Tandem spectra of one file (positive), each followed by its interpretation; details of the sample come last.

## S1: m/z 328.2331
89.059 (73) C4H9O2+, 90.062 (4), 107.070 (6) C4H11O3+, 133.085 (100) C6H13O3+, 134.089 (6), 151.096 (4) C6H15O4+, 177.111 (31) C8H17O4+, 178.115 (3),
195.122 (8) C8H19O5+, 239.148 (9) C10H23O6+ (loss of C4H11NO), 283.174 (81) C12H27O7+ (loss of C2H7N), 284.178 (8)
Annotation: Likely formula C14H30O7 ([M+NH4]+, ion C14H34NO7+). Likely class: Organooxygen compounds. (p = 0.89). RT = 156 s.
Possible structures for C14H30O7 [M+NH4]+ (probability): CCOCCOCCOCCOCCOCCOCCO: 0.61; something else: 0.39

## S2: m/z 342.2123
84.080 (3), 87.044 (36) C4H7O2+, 89.059 (51) C4H9O2+, 103.038 (100) C4H7O3+, 103.075 (6) C5H11O2+, 104.042 (3), 107.069 (6) C4H11O3+, 121.049 (2),
121.085 (3), 130.086 (3), 131.070 (44) C6H11O3+, 133.085 (61) C6H13O3+, 134.089 (3), 147.065 (22) C6H11O4+, 151.096 (3), 163.096 (20) C7H15O4+,
165.075 (2), 165.111 (9) C7H17O4+, 175.096 (29) C8H15O4+, 177.111 (33) C8H17O4+, 178.115 (2), 191.091 (12), 193.108 (3), 195.122 (6) C8H19O5+,
198.090 (3), 207.122 (7) C9H19O5+, 209.102 (2), 235.117 (6), 239.148 (4) C10H23O6+, 251.148 (22) C11H23O6+ (loss of C3H9NO2), 253.128 (3), 269.159 (21) C11H25O7+ (loss of C3H7NO),
279.143 (8) C12H23O7+ (loss of C2H9NO), 297.153 (49) C12H25O8+ (loss of C2H7N), 298.156 (6), 314.105 (6)
Annotation: [M+NH4]+ of C14H28O8; a weak lead is CCOC(=O)COCCOCCOCCOCCOCCO or something close to it. (p = 0.51). RT = 160 s.
Possible structures for C14H28O8 [M+NH4]+ (probability): CCOC(=O)COCCOCCOCCOCCOCCO: 0.42; something else: 0.58

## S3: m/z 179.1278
73.064 (84) C4H9O+, 89.059 (77) C4H9O2+ (loss of C4H10O2), 91.075 (5) C4H11O2+ (loss of C4H8O2), 97.064 (6) C6H9O+ (loss of C2H10O3), 105.069 (5), 107.070 (5) C4H11O3+ (loss of C4H8O), 107.085 (3), 109.064 (3),
117.090 (100) C6H13O2+ (loss of C2H6O2), 118.065 (3), 119.085 (10), 122.096 (3), 123.080 (4), 133.064 (5), 133.085 (28) C6H13O3+ (loss of C2H6O), 133.100 (12),
135.080 (3), 137.059 (7), 137.070 (3), 137.096 (5), 147.043 (5), 147.055 (2), 147.080 (3), 151.038 (5),
151.075 (10), 151.086 (4), 151.112 (6), 161.023 (2), 161.034 (3), 161.059 (7), 161.071 (6), 161.096 (9),
161.132 (3), 164.057 (3), 179.128 (17) C8H19O4+ precursor
Annotation: Tentatively 2-[2-(2-Ethoxyethoxy)ethoxy]ethanol, CCOCCOCCOCCO (C8H18O4, [M+H]+). (p = 0.62). RT = 164 s.
Possible structures for C8H18O4 [M+H]+ (probability): 2-[2-(2-Ethoxyethoxy)ethoxy]ethanol, CCOCCOCCOCCO: 0.62; something else: 0.38

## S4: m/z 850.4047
116.070 (8) C5H10NO2+, 126.054 (6) C6H8NO2+, 128.070 (13) C6H10NO2+, 138.054 (12) C7H8NO2+, 144.065 (22) C6H10NO3+, 161.091 (10) C6H13N2O3+, 168.065 (5) C8H10NO3+, 173.091 (100) C7H13N2O3+,
175.107 (2), 186.075 (5) C8H12NO4+, 187.107 (3), 199.107 (3), 226.117 (2), 235.106 (2), 239.102 (20) C11H15N2O4+, 244.128 (12) C10H18N3O4+,
284.124 (6), 287.123 (3), 298.139 (6) C13H20N3O5+, 301.138 (14) C13H21N2O6+, 304.149 (5) C12H22N3O6+, 316.149 (90) C13H22N3O6+, 329.133 (5) C14H21N2O7+, 329.183 (2),
347.191 (16) C14H27N4O6+, 369.174 (2), 387.186 (20) C16H27N4O7+, 427.180 (3), 459.207 (11) C19H31N4O9+, 490.249 (3), 502.245 (2), 512.233 (4),
530.243 (21)
Annotation: Likely formula C35H59N7O17 ([M+H]+, ion C35H60N7O17+). Likely class: Carboxylic acids and derivatives. (p = 0.90). RT = 164 s

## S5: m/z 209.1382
59.049 (17) C3H7O+, 89.059 (34) C4H9O2+, 103.075 (62) C5H11O2+, 107.070 (2), 121.065 (1), 121.085 (3) C5H13O3+ (loss of C4H8O2), 133.085 (20) C6H13O3+ (loss of C3H8O2), 135.080 (3),
135.116 (2), 139.086 (1), 145.101 (1), 147.101 (6) C7H15O3+ (loss of C2H6O2), 149.059 (5), 149.071 (2), 149.096 (5), 149.132 (3),
163.058 (1), 163.075 (3), 163.087 (1), 163.111 (3), 164.107 (1), 165.112 (3) C7H17O4+ (loss of C2H4O), 167.070 (12), 176.106 (2),
177.055 (3), 177.112 (10) C8H17O4+ (loss of CH4O), 181.050 (2), 181.085 (3), 181.099 (2), 181.134 (2), 191.070 (3), 191.082 (2),
191.104 (4), 191.125 (2), 191.143 (1), 209.136 (100) C9H21O5+ precursor
Annotation: [M+H]+ of C9H20O5; a weak lead is COCCOCCOCCOCCO or something close to it. Likely class: Organooxygen compounds. (p = 0.52). RT = 168 s.
Possible structures for C9H20O5 [M+H]+ (probability): COCCOCCOCCOCCO: 0.36; something else: 0.64

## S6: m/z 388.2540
84.081 (4), 87.044 (33) C4H7O2+, 89.059 (74) C4H9O2+, 102.055 (4), 107.070 (5) C4H11O3+, 115.075 (5) C6H11O2+, 116.071 (5), 117.055 (6) C5H9O3+,
130.086 (8), 130.159 (5), 131.070 (17) C6H11O3+, 133.050 (5), 133.085 (100) C6H13O3+, 144.102 (4), 149.097 (4), 150.128 (6) C10H16N+,
172.096 (8) C8H14NO3+, 175.097 (5) C8H15O4+, 177.112 (26) C8H17O4+, 196.098 (5), 213.088 (7), 219.124 (4), 221.139 (4), 241.154 (3),
243.173 (4), 244.064 (4), 256.117 (23), 271.117 (4), 272.137 (8), 327.201 (4) C14H31O8+ (loss of C2H7NO), 342.141 (7), 356.121 (4),
370.098 (4), 370.133 (11), 370.174 (9), 371.227 (12)
Annotation: Tentatively Octaethylene glycol, OCCOCCOCCOCCOCCOCCOCCOCCO (C16H34O9, [M+NH4]+). (p = 0.63). RT = 175 s.
Possible structures for C16H34O9 [M+NH4]+ (probability): Octaethylene glycol, OCCOCCOCCOCCOCCOCCOCCOCCO: 0.63; COC(COCCOCCOCCOCCOCCOCCO)OC: 0.06; something else: 0.31

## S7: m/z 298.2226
59.049 (12) C3H7O+, 87.044 (2), 89.059 (34) C4H9O2+, 103.075 (74) C5H11O2+, 115.075 (3), 117.054 (26) C5H9O3+, 133.085 (57) C6H13O3+, 144.065 (2),
147.101 (38) C7H15O3+, 149.023 (2), 150.026 (3), 161.080 (3), 165.112 (6) C7H17O4+, 177.111 (14), 209.138 (7) C9H21O5+ (loss of C4H11NO), 212.090 (5),
226.096 (4), 238.107 (2), 239.139 (2), 240.158 (2), 252.120 (2), 253.164 (100) C11H25O6+ (loss of C2H7N), 254.092 (18), 254.168 (5),
255.095 (3), 262.144 (3), 266.064 (2), 266.142 (2), 267.143 (8), 271.105 (3), 280.119 (3), 280.155 (7),
280.190 (3), 281.150 (4), 298.223 (3) C13H32NO6+ precursor
Annotation: Likely formula C13H28O6 ([M+NH4]+, ion C13H32NO6+). (p = 0.79). RT = 180 s

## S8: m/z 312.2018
59.049 (6) C3H7O+, 84.080 (3), 87.044 (4), 89.059 (12) C4H9O2+, 100.075 (3), 103.039 (11) C4H7O3+, 103.075 (24) C5H11O2+, 107.070 (2),
117.054 (88) C5H9O3+, 118.058 (3), 121.085 (3), 124.086 (3), 131.070 (3), 133.085 (24) C6H13O3+, 142.097 (7), 147.066 (3),
147.101 (24) C7H15O3+, 161.080 (10) C7H13O4+, 163.096 (3), 179.091 (2), 204.081 (2), 207.123 (6), 209.138 (5) C9H21O5+, 221.138 (3),
232.075 (5), 235.075 (3), 262.086 (36), 263.089 (5), 267.143 (32) C11H23O7+ (loss of C2H7N), 267.170 (3), 276.159 (2), 280.096 (100),
281.098 (12), 284.195 (4), 294.178 (29), 295.182 (3)
Annotation: Likely formula C13H26O7 ([M+NH4]+, ion C13H30NO7+). (p = 0.83). RT = 182 s.
Possible structures for C13H26O7 [M+NH4]+ (probability): COCCOCCOCCOCCOCCC(=O)OC: 0.15; CCOCCOCCOCCOCCOCC(=O)OC: 0.03; something else: 0.82

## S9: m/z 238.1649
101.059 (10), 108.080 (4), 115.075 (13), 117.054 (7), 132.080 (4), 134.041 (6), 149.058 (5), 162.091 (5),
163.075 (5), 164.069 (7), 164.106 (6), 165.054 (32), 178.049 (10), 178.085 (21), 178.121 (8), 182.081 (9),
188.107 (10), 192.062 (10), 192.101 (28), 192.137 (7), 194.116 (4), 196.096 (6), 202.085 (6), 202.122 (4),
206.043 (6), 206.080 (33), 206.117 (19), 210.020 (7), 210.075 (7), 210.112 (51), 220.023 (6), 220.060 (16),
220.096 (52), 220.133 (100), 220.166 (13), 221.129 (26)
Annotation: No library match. No formula scored well. Small ions: 164.106 C10H14NO+. RT = 184 s

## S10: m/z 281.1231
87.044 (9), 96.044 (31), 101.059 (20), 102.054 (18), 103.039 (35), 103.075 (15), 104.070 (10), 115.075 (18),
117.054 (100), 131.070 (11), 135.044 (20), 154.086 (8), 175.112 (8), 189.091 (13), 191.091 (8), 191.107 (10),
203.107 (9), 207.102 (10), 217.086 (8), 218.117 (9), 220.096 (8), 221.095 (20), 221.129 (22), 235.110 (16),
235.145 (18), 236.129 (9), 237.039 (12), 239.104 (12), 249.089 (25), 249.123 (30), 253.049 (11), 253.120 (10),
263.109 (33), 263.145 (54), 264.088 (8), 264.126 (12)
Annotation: Composition C11H21O8+; not identified further. This scan alone may not settle the call. RT = 186 s

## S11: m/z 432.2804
50.905 (5), 61.921 (5), 68.886 (6), 71.067 (7), 73.977 (6), 86.053 (5), 89.059 (79) C4H9O2+, 107.070 (7) C4H11O3+,
122.949 (6), 133.085 (100) C6H13O3+, 153.129 (6), 163.968 (6), 177.112 (27) C8H17O4+, 182.831 (7), 183.845 (7), 215.124 (9),
325.939 (6), 373.858 (6), 400.766 (6), 414.195 (16), 427.245 (6)
Annotation: [M+NH4]+ of C18H38O10, probably Nonaethylene glycol, OCCOCCOCCOCCOCCOCCOCCOCCOCCO. Likely class: Organooxygen compounds. This scan alone may not settle the call. (p = 0.71). RT = 187 s.
Possible structures for C18H38O10 [M+NH4]+ (probability): Nonaethylene glycol, OCCOCCOCCOCCOCCOCCOCCOCCOCCO: 0.71; something else: 0.29

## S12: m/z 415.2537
70.065 (3), 84.080 (3), 86.096 (2), 87.044 (7) C4H7O2+, 89.059 (82) C4H9O2+, 99.044 (4) C5H7O2+, 101.059 (2), 107.070 (7) C4H11O3+,
115.075 (2), 117.054 (2), 130.086 (4), 130.159 (2), 131.070 (3), 133.085 (69) C6H13O3+, 159.057 (6), 175.053 (3),
177.111 (12) C8H17O4+, 183.041 (3), 184.096 (8), 187.108 (2), 215.085 (8), 243.116 (3), 257.147 (5), 261.126 (12),
299.141 (2), 317.152 (100), 318.155 (15), 325.206 (2), 327.202 (7), 397.201 (3), 398.162 (2)
Annotation: Composition C18H39O10+; not identified further. (p = 0.97). RT = 189 s

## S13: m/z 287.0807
97.004 (4), 177.067 (100) C7H14O3P+, 178.070 (6), 287.080 (29) C9H21O6P2+ precursor
Annotation: [M+H]+ of C9H20O6P2, probably CCC1(COP(C)(=O)OC)COP(C)(=O)OC1. Likely class: Organooxygen compounds. (p = 0.77). RT = 190 s.
Possible structures for C9H20O6P2 [M+H]+ (probability): CCC1(COP(C)(=O)OC)COP(C)(=O)OC1: 0.77; something else: 0.23

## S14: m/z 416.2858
89.059 (77) C4H9O2+, 90.062 (20), 91.037 (4), 127.123 (4), 133.085 (100) C6H13O3+, 134.089 (48), 152.142 (9) C10H18N+, 177.112 (24) C8H17O4+,
178.114 (13), 186.238 (4), 196.012 (4), 200.793 (3), 210.122 (4), 236.064 (4), 265.174 (4), 297.072 (4),
314.159 (4), 353.142 (4), 353.782 (4), 371.122 (4), 372.230 (24), 385.203 (14), 399.153 (7)
Annotation: Likely formula C18H38O9 ([M+NH4]+, ion C18H42NO9+). Likely class: Organooxygen compounds. (p = 0.77). RT = 195 s.
Possible structures for C18H38O9 [M+NH4]+ (probability): 3,6,9,12,15,18,21,24-octaoxahexacosan-1-ol, CCOCCOCCOCCOCCOCCOCCOCCOCCO: 0.48; OCCOCCOCCOCCCCOCCOCCOCCOCCO: 0.06; something else: 0.46

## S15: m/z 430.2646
87.043 (61) C4H7O2+, 89.059 (63) C4H9O2+, 103.038 (100) C4H7O3+, 103.075 (4) C5H11O2+, 107.070 (7) C4H11O3+, 113.059 (7) C6H9O2+, 121.085 (6) C5H13O3+, 130.086 (3),
131.070 (30) C6H11O3+, 133.085 (95) C6H13O3+, 144.064 (4), 147.065 (21) C6H11O4+, 151.096 (2), 152.143 (4) C10H18N+, 157.086 (2), 163.096 (9) C7H15O4+,
175.096 (17) C8H15O4+, 177.111 (27) C8H17O4+, 191.091 (8) C8H15O5+, 207.122 (8) C9H19O5+, 219.122 (4), 221.138 (3), 235.117 (7) C10H19O6+, 239.149 (3),
251.148 (2), 253.163 (3), 269.159 (3), 283.175 (3), 339.201 (4) C15H31O8+ (loss of C3H9NO2), 341.180 (2), 385.207 (10)
Annotation: Tentatively CCOC(=O)COCCOCCOCCOCCOCCOCCOCCO (C18H36O10, [M+NH4]+). Likely class: Carboxylic acids and derivatives. (p = 0.69). RT = 198 s.
Possible structures for C18H36O10 [M+NH4]+ (probability): CCOC(=O)COCCOCCOCCOCCOCCOCCOCCO: 0.69; COC(=O)CCOCCOCCOCCOCCOCCOCCOCCO: 0.05; something else: 0.26

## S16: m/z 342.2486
59.049 (13) C3H7O+, 87.044 (4) C4H7O2+, 89.059 (58) C4H9O2+, 103.075 (100) C5H11O2+, 107.070 (4) C4H11O3+, 113.059 (3), 114.091 (3), 115.075 (6) C6H11O2+,
117.054 (7) C5H9O3+, 128.070 (4), 133.085 (80) C6H13O3+, 134.089 (4), 145.060 (3), 147.101 (52) C7H15O3+, 166.123 (4), 170.117 (11) C9H16NO2+,
177.112 (21) C8H17O4+, 209.138 (4) C9H21O5+, 209.164 (6), 210.168 (12), 211.171 (4), 227.176 (5), 228.178 (13), 229.181 (6),
253.164 (7) C11H25O6+ (loss of C4H11NO), 283.115 (3), 297.190 (68) C13H29O7+ (loss of C2H7N), 298.195 (4), 307.139 (3), 315.226 (5), 322.247 (6), 323.251 (57),
324.189 (3), 324.254 (83), 325.104 (12), 325.256 (5)
Annotation: Likely formula C15H32O7 ([M+NH4]+, ion C15H36NO7+). (p = 0.80). RT = 200 s

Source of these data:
Source given for the study: environmental samples
Mass spectrometer: LTQ Orbitrap Elite
Latitude and longitude as deposited: 32.55 N, 117.08 W
Setting: river water (Tijuana River)
Site: Tijuana River
Material: seawater or river water
Extract: PPL solid-phase extraction
Method: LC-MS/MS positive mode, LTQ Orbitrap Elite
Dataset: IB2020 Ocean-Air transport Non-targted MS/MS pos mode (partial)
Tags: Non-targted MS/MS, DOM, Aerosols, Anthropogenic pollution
